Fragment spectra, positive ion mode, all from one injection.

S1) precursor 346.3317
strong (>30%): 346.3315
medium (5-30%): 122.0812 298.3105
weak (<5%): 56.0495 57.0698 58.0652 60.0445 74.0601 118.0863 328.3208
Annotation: Tentatively N,N-bis(2-hydroxyethyl)hexadecan-1-amine oxide, CCCCCCCCCCCCCCCC[N+]([O-])(CCO)CCO or a related isomer (C20H43NO3, [M+H]+). Estimated probability 0.61. Elutes at 315 s. Collision energy 30.
Peak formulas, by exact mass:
56.0495 = C3H6N+
57.0698 = C4H9+
58.0652 = C3H8N+
60.0445 = C2H6NO+
74.0601 = C3H8NO+
118.0863 = C5H12NO2+
122.0812 = C4H12NO3+
298.3105 = C19H40NO+ loss of CH4O2
328.3208 = C20H42NO2+ loss of H2O
346.3315 = C20H44NO3+ (precursor)
Ranked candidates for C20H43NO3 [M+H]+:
0.61 N,N-bis(2-hydroxyethyl)hexadecan-1-amine oxide, CCCCCCCCCCCCCCCC[N+]([O-])(CCO)CCO
0.39 something else

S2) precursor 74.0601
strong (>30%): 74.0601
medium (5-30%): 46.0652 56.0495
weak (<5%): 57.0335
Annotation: C3H8NO+; most likely C3H7NO as [M+H]+. No structure assigned. Estimated probability 0.86. Elutes at 316 s. Collision energy 30.
Peak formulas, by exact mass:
46.0652 = C2H8N+ loss of CO
56.0495 = C3H6N+ loss of H2O
57.0335 = C3H5O+ loss of NH3
74.0601 = C3H8NO+ (precursor)
Ranked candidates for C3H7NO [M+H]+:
0.23 Aminoacetone, CC(=O)CN
0.09 Propanamide, CCC(N)=O
0.03 2-aminoprop-2-en-1-ol, C=C(N)CO
0.65 something else

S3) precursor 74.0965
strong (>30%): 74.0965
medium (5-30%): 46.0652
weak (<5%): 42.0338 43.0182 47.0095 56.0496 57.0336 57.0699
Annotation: Composition C4H12N+; not identified further. Possibly formed in the source. The spectrum may be mixed. Elutes at 316 s. Collision energy 30.

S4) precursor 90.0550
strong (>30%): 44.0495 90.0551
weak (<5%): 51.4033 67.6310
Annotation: C3H8NO2+; most likely C3H7NO2 as [M+H]+. No structure assigned. A better scan would help confirm this. Estimated probability 0.71. The spectrum may be mixed. Elutes at 316 s. Collision energy 30.
Peak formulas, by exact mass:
44.0495 = C2H6N+ loss of CH2O2
90.0551 = C3H8NO2+ (precursor)
Ranked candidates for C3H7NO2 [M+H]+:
0.25 Alanine, CC(N)C(=O)O
0.03 Sarcosine, CNCC(=O)O
0.72 something else

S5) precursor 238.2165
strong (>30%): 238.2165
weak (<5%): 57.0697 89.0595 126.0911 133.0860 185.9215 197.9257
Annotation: Tentative composition C15H28NO+. Estimated probability 0.68. Elutes at 316 s. Collision energy 30.
Peak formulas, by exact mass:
57.0697 = C4H9+
126.0911 = C7H12NO+
238.2165 = C15H28NO+ (precursor)

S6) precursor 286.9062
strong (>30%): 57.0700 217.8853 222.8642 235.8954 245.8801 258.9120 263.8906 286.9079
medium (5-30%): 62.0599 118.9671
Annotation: Likely inorganic or metal-containing ion. Estimated probability 0.80. The spectrum may be mixed. Elutes at 317 s. Collision energy 30.

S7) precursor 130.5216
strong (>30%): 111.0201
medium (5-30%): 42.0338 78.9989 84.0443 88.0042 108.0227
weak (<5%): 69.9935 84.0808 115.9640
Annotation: No annotation. The spectrum may be mixed. Elutes at 318 s. Collision energy 30.

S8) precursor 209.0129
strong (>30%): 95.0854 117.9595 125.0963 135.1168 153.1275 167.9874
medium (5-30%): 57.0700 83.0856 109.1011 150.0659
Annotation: By mass alone: 57.0700 C4H9+. The spectrum may be mixed. Elutes at 319 s. Collision energy 30.

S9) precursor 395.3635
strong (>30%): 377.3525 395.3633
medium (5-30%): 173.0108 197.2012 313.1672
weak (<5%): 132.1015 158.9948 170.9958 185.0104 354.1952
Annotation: Neutral losses: H2O to 377.3525. Candidate ion formulas, none certain: C24H47N2O2+ 0.84. Top candidate: [M+H]+ of C24H46N2O2. Assuming C24H47N2O2+: fragment formulas: 377.3525 C24H45N2O+, 197.2012 C12H25N2+. Elutes at 325 s. Collision energy 30.

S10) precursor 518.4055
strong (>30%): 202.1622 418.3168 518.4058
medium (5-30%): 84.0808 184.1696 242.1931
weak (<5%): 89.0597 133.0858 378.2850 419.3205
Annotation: By mass alone: 133.0858 C6H13O3+, 89.0597 C4H9O2+, 84.0808 C5H10N+. Elutes at 326 s. Collision energy 30.

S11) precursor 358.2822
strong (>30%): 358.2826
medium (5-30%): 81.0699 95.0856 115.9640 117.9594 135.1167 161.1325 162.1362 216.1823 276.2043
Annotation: Composition C24H37O2+; not identified further. What was isolated is the M+1 isotope of that ion. Elutes at 327 s. Collision energy 30.

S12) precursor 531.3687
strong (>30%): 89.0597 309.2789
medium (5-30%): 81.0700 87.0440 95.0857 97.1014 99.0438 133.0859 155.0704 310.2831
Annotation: By mass alone: 155.0704 C8H11O3+, 133.0859 C6H13O3+, 99.0438 C5H7O2+, 97.1014 C7H13+, 95.0857 C7H11+, 89.0597 C4H9O2+, 87.0440 C4H7O2+, 81.0700 C6H9+. Commonly read as 133.0859 (polyethylene glycol unit), 89.0597 (polyethylene glycol unit), though other structures fit. Elutes at 328 s. Collision energy 30.

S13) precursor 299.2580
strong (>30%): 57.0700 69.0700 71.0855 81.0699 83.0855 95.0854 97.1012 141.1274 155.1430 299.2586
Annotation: C18H35O3+; most likely C18H34O3 as [M+H]+. No structure assigned. Class: Fatty Acyls. Estimated probability 0.84. Elutes at 329 s. Collision energy 30.
Peak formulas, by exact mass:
57.0700 = C4H9+
69.0700 = C5H9+
71.0855 = C5H11+
81.0699 = C6H9+
83.0855 = C6H11+
95.0854 = C7H11+
97.1012 = C7H13+
141.1274 = C9H17O+
155.1430 = C10H19O+
299.2586 = C18H35O3+ (precursor)
Ranked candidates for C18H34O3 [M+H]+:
0.30 9-Oxooctadecanoic acid, CCCCCCCCCC(=O)CCCCCCCC(=O)O
0.05 10-Oxooctadecanoic acid, CCCCCCCCC(=O)CCCCCCCCC(=O)O
0.04 FA 18:1+1O, CCCCCCCCC1OC1CCCCCCCC(=O)O
0.61 something else

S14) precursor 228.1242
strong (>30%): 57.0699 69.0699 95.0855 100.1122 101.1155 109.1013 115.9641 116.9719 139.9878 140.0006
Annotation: By mass alone: 109.1013 C8H13+, 100.1122 C6H14N+, 95.0855 C7H11+, 69.0699 C5H9+, 57.0699 C4H9+. Elutes at 330 s. Collision energy 30.

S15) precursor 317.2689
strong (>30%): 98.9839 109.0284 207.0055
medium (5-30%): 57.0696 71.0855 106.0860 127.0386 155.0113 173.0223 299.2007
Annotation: Tentative composition C18H37O4+. A better scan would help confirm this. Elutes at 330 s. Collision energy 30.

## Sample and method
Source: Lacticaseibacillus casei
Instrument: Thermo Orbitrap Exploris 120
Dose: 1.5 mM
Method: positive ion mode, reversed phase
Material: bacterial cells
Medium: MRS
Time: 2 hours
Treatment: hydrogen peroxide oxidative stress
Genotype: evolved strain
Project: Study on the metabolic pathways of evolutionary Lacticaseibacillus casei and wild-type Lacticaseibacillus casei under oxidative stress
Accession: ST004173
